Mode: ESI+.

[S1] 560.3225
Big peaks: 89.059; 560.317 [C29H47NNaO8+ precursor]
Mid-size peaks: 102.067; 124.081; 133.084; 142.936; 146.091; 177.109; 413.270; 542.307 [C29H45NNaO7+]
Annotation: Likely Glu-CA, CC(CCC(=O)NC(CCC(=O)O)C(=O)O)C1CCC2C3C(O)CC4CC(O)CCC4(C)C3CC(O)C12C or a close isomer (C29H47NO8, [M+Na]+). This ion alone may not settle the call. RT 297 s.

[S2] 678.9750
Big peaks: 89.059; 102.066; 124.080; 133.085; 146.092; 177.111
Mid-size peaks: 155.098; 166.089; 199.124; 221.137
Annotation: By mass alone: 89.059 C4H9O2+. Possible markers: 89.059 (polyethylene glycol unit). RT 299 s.

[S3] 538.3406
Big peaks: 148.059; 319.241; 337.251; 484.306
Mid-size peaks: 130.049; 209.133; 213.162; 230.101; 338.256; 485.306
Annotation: Glu-CA, CC(CCC(=O)NC(CCC(=O)O)C(=O)O)C1CCC2C3C(O)CC4CC(O)CCC4(C)C3CC(O)C12C or a close isomer (C29H47NO8, [M+H]+). RT 297 s.

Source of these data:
Source: Homo sapiens
MS platform: maXis
Clinical group: Crohn's disease
Material: feces
Study: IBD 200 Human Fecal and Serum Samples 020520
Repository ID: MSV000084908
